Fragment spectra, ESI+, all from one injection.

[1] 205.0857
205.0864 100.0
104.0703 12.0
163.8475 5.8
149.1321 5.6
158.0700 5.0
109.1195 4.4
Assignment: Ion formula probably C12H13O3+. This scan alone may not settle the call. Eluted at 11.2 min.

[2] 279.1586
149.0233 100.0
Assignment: Tentatively Dibutyl phthalate, CCCCOC(=O)c1ccccc1C(=O)OCCCC or a related isomer (C16H22O4, [M+H]+). Likely class: Benzene and substituted derivatives. Eluted at 11.5 min.
Ranked candidates for C16H22O4 [M+H]+: Dibutyl phthalate, CCCCOC(=O)c1ccccc1C(=O)OCCCC (0.52); Diisobutyl phthalate, CC(C)COC(=O)c1ccccc1C(=O)OCC(C)C (0.07); MEHP, CCCCC(CC)COC(=O)c1ccccc1C(=O)O (0.05); not listed (0.36)
Fragment ions: 149.0233: C8H5O3+ loss of C8H18O

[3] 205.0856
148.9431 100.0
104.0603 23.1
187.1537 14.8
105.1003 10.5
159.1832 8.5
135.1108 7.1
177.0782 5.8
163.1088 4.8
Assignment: Ion formula probably C12H13O3+. This scan alone may not settle the call. Some main peaks are unassigned, so the spectrum may be mixed. Eluted at 11.5 min.

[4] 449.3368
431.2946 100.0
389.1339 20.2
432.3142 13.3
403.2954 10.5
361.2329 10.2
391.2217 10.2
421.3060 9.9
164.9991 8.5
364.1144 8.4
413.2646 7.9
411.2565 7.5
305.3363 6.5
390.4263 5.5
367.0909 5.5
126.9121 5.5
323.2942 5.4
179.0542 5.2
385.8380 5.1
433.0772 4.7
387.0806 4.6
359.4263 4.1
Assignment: Ion formula probably C26H45N2O4+. This scan alone may not settle the call. Some main peaks are unassigned, so the spectrum may be mixed. Eluted at 11.3 min.

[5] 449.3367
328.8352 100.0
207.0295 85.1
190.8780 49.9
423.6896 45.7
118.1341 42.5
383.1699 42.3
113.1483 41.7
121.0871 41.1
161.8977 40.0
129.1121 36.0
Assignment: Ion formula probably C26H45N2O4+. This scan alone may not settle the call. Eluted at 11.5 min.

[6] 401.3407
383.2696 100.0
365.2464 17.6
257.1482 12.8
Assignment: Composition C27H45O2+; not identified further. This scan alone may not settle the call. Some main peaks are unassigned, so the spectrum may be mixed. Eluted at 11.4 min.

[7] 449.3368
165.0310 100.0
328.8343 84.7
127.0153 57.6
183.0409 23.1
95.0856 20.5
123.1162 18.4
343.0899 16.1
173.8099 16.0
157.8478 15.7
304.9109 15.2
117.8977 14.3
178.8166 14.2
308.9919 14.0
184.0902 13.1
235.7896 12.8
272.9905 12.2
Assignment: Ion formula probably C26H45N2O4+. This scan alone may not settle the call. Eluted at 11.3 min.

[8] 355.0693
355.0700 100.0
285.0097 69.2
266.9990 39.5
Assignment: Likely siloxane background ion. Eluted at 11.1 min.

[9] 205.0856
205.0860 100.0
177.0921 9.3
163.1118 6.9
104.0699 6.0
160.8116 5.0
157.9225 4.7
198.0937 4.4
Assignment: Ion formula probably C12H13O3+. This scan alone may not settle the call. Eluted at 11.5 min.

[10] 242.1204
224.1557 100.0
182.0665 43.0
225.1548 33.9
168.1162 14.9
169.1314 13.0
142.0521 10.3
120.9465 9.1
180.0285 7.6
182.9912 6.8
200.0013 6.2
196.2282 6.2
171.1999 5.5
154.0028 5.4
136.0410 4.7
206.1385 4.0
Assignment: Ion formula probably C12H20NO2S+. This scan alone may not settle the call. Some main peaks are unassigned, so the spectrum may be mixed. Eluted at 11.3 min.

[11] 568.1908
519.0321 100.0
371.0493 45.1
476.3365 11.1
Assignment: Likely siloxane background ion. This scan alone may not settle the call. Eluted at 11.1 min.

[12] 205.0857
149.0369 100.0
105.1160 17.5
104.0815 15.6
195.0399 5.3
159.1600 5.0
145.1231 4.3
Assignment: Ion formula probably C12H13O3+. This scan alone may not settle the call. Some main peaks are unassigned, so the spectrum may be mixed. Eluted at 11.2 min.

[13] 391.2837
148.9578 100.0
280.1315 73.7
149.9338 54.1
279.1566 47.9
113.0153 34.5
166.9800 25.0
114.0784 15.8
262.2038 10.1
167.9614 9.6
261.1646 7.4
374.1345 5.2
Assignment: Ion formula probably C24H39O4+. This scan alone may not settle the call. Some main peaks are unassigned, so the spectrum may be mixed. Eluted at 11.3 min.

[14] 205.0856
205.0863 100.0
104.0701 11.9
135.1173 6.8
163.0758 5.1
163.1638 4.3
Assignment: Ion formula probably C12H13O3+. This scan alone may not settle the call. Eluted at 11.4 min.

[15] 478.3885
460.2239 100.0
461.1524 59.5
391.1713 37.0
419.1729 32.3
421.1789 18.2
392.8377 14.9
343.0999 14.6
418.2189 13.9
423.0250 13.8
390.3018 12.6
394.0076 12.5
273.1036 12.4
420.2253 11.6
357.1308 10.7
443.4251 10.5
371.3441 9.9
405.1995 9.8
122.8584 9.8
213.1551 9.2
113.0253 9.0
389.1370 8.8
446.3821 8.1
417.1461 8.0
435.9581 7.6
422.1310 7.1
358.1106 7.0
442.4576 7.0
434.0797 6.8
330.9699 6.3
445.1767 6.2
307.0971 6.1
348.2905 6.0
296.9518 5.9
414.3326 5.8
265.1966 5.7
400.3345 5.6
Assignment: Ion formula probably C29H52NO4+. Some main peaks are unassigned, so the spectrum may be mixed. Eluted at 11.3 min.

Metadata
Species: Homo sapiens
Instrument: LTQ Velos ETD
Sample: method: LC-MS/MS lipidomics, positive mode; material: blood plasma; clinical group: undiagnosed disease network participant (proband or relative)
Study: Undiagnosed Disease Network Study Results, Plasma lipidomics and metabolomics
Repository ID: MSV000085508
